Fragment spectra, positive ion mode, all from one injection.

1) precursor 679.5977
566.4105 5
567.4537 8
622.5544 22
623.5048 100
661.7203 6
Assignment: Likely inorganic or metal-containing ion. Retention time: 62.4 min.

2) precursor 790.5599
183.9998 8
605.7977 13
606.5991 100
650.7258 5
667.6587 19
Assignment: Ion formula probably C42H81NO10P+. This scan alone may not settle the call. Retention time: 62.7 min.

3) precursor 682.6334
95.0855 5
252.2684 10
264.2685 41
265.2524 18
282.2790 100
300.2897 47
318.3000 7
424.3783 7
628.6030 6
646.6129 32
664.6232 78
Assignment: A weak lead: Cer 42:1;O4, C42H83NO5, [M+H]+. Retention time: 62.3 min.
Fragment ions: 664.6232 C42H82NO4+ (loss of H2O) | 646.6129 C42H80NO3+ (loss of 2 H2O) | 628.6030 C42H78NO2+ (loss of 3 H2O) | 424.3783 C26H50NO3+ | 318.3000 C18H40NO3+ | 300.2897 C18H38NO2+ | 282.2790 C18H36NO+ | 265.2524 C18H33O+ | 264.2685 C18H34N+ | 252.2684 C17H34N+ | 95.0855 C7H11+

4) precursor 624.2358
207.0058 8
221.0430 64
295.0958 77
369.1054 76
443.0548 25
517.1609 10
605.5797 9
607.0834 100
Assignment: Likely siloxane background ion. This scan alone may not settle the call. Retention time: 62.4 min.

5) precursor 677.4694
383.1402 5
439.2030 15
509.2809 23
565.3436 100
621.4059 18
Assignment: Ion formula probably C43H66O4P+. Retention time: 62.5 min.
Fragment ions: 621.4059 C39H58O4P+ (loss of C4H8) | 565.3436 C35H50O4P+ | 509.2809 C31H42O4P+ | 439.2030 C26H32O4P+ | 383.1402 C22H24O4P+

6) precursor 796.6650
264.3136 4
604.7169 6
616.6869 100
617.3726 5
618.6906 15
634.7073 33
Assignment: Ion formula C47H90NO8+; adduct and structure open. Likely class: Sphingolipids. This scan alone may not settle the call. Retention time: 62.6 min.

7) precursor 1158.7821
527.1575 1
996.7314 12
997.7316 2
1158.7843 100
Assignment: [M+Na]+ of C60H113NO18; a weak lead is CCCCCCCCCCCCCC=CC(O)C(COC1OC(CO)C(O)C(OC2OC(CO)C(O)C(O)C2O)C1OC1OC(CO)C(O)C(O)C1O)NC(=O)CCCCCCCCCCCCCCCCCCCCCCC or something close to it. Likely class: Sphingolipids. Retention time: 62.3 min.
Fragment ions: 1158.7843 C60H113NNaO18+ (precursor) | 996.7314 C54H103NNaO13+
Candidates for C60H113NO18 [M+Na]+, with the chance of each: CCCCCCCCCCCCCC=CC(O)C(COC1OC(CO)C(O)C(OC2OC(CO)C(O)C(O)C2O)C1OC1OC(CO)C(O)C(O)C1O)NC(=O)CCCCCCCCCCCCCCCCCCCCCCC 26% | CCCCCCCCCCCCCC=CC(O)C(COC1OC(COC2OC(CO)C(OC3OC(CO)C(O)C(O)C3O)C(O)C2O)C(O)C(O)C1O)NC(=O)CCCCCCCCCCCCCCCCCCCCCCC 9% | CCCCCCCCCCCCCC=CC(O)C(COC1OC(CO)C(OC2OC(CO)C(OC3OC(CO)C(O)C(O)C3O)C(O)C2O)C(O)C1O)NC(=O)CCCCCCCCCCCCCCCCCCCCCCC 7% | iGb3Cer d18:1/24:0, CCCCCCCCCCCCCC=CC(O)C(COC1OC(CO)C(OC2OC(CO)C(O)C(OC3OC(CO)C(O)C(O)C3O)C2O)C(O)C1O)NC(=O)CCCCCCCCCCCCCCCCCCCCCCC 5% | something else 53%

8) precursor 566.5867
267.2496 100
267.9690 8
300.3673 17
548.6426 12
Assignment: Ion formula probably C37H76NO2+. Much of the strong signal is not assigned to this ion. Retention time: 62.7 min.

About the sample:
Species: Homo sapiens
Instrument: LTQ Orbitrap Velos
Sample metadata: treatment: icMERS-CoV infection; method: lipidomics, positive mode, LTQ Orbitrap Velos, HSS T3 column; time: 0 h; extract: MPLEx chloroform/methanol, organic phase; material: primary human airway epithelial cells
Project: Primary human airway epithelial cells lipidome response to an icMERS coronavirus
